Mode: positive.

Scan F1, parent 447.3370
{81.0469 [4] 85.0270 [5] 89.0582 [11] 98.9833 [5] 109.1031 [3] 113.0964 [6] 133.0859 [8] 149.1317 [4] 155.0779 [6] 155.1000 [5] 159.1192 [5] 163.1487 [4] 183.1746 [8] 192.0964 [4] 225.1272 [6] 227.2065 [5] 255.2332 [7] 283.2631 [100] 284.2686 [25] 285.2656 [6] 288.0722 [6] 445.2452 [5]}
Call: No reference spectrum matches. No confident formula. By mass alone: 133.0859 C6H13O3+, 113.0964 C7H13O+. Retention 7.4 min.

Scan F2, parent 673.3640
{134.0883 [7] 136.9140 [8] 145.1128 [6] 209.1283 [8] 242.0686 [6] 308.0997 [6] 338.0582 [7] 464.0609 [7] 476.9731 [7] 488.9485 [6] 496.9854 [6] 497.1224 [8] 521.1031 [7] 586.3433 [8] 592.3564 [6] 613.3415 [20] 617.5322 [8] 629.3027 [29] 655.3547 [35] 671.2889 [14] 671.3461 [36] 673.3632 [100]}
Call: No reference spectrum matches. Formula candidates: C40H50FN2O6+ 0.99. Top candidate: [M+H]+ of C40H49FN2O6. Assuming C40H50FN2O6+: fragment formulas: 655.3547 C40H48FN2O5+, 629.3027 C37H42FN2O6+, 613.3415 C38H46FN2O4+, 145.1128 C7H14FN2+. Precursor loses H2O to 655.3547, C2H4O2 to 613.3415. Retention 2.9 min.

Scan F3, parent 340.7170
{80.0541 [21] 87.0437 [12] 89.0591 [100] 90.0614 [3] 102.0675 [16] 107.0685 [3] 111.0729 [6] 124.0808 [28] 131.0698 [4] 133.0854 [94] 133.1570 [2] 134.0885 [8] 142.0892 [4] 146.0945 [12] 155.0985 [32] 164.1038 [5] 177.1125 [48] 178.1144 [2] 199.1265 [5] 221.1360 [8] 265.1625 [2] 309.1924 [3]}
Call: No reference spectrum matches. No confident formula. By mass alone: 89.0591 C4H9O2+, 87.0437 C4H7O2+. Possible markers: 89.0591 (polyethylene glycol unit). Retention 3.1 min.

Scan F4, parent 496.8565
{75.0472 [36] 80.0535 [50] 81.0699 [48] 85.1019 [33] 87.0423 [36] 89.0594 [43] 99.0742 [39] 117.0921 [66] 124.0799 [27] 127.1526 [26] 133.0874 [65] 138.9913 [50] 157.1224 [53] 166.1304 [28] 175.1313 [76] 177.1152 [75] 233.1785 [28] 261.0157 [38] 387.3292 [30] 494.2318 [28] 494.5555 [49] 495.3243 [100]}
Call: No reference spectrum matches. No confident formula. By mass alone: 157.1224 C9H17O2+, 89.0594 C4H9O2+, 85.1019 C6H13+, 81.0699 C6H9+. Possible markers: 89.0594 (polyethylene glycol unit). Retention 7.6 min.

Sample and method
Species: Homo sapiens
MS platform: maXis impact HD
Method: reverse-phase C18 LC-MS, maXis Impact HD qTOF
Extract: 90% ethanol-water
Material: stool (fecal swab)
Dataset: American Gut Phase 1 - Metabolomics
